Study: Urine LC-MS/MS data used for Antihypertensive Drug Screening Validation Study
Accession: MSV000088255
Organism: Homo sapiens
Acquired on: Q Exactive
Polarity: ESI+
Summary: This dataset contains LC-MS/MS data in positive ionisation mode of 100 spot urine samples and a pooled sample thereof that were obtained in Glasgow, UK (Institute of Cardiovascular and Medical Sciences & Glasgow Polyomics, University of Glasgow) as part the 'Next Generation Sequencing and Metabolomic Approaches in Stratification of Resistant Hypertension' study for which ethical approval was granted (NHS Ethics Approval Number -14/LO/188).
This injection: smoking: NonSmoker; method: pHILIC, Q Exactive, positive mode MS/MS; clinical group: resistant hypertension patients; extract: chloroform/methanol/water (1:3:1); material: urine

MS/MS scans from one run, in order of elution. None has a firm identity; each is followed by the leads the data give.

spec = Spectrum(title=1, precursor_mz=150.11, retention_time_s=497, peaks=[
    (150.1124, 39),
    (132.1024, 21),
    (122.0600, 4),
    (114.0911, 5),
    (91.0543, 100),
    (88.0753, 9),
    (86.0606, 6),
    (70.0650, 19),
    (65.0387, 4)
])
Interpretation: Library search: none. Formula: undetermined.

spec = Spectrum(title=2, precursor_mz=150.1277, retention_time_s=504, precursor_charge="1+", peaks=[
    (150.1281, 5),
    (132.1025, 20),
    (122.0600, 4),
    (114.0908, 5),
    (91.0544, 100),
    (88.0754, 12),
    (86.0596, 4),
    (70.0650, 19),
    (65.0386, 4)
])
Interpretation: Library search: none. Formula: undetermined. By mass alone: 91.0544 C7H7+, 70.0650 C4H8N+.

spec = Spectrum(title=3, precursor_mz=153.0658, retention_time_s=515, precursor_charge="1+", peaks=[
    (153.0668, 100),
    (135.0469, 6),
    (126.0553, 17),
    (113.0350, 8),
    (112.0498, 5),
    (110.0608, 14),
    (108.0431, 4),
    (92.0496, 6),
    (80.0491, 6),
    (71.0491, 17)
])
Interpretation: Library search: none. Formula: undetermined. By mass alone: 126.0553 C6H8NO2+, 113.0350 C4H5N2O2+, 92.0496 C6H6N+, 80.0491 C5H6N+, 71.0491 C4H7O+.

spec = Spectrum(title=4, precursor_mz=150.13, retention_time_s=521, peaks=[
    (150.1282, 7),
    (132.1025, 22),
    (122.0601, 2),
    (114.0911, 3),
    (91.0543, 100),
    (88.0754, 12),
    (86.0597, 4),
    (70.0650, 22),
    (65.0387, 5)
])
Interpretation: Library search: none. Formula: undetermined.

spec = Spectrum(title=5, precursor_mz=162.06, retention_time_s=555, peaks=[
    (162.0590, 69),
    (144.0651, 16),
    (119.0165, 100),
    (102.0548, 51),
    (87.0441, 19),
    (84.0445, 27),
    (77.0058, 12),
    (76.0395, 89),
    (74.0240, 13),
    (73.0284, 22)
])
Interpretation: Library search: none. Formula: undetermined. By mass alone: 102.0548 C4H8NO2+, 87.0441 C4H7O2+, 84.0445 C4H6NO+, 76.0395 C2H6NO2+, 74.0240 C2H4NO2+, 73.0284 C3H5O2+.

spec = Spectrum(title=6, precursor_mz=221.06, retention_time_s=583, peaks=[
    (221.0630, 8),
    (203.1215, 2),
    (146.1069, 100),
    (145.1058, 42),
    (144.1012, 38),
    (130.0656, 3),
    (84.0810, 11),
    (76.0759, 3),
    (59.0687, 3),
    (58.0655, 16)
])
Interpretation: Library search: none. Formula: undetermined. By mass alone: 84.0810 C5H10N+, 58.0655 C3H8N+.

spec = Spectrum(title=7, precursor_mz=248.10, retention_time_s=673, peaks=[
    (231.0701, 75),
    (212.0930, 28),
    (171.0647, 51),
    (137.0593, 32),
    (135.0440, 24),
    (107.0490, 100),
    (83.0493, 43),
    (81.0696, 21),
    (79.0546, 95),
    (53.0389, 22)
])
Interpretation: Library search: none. Formula: undetermined. By mass alone: 107.0490 C7H7O+, 83.0493 C5H7O+, 81.0696 C6H9+, 79.0546 C6H7+, 53.0389 C4H5+.

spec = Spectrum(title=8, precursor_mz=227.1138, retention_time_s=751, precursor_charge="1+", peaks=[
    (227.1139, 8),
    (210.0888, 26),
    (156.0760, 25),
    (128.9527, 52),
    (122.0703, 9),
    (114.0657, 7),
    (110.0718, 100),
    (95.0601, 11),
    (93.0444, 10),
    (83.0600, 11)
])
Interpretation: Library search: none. Formula: undetermined. By mass alone: 114.0657 C4H8N3O+, 95.0601 C5H7N2+, 93.0444 C5H5N2+, 83.0600 C4H7N2+.
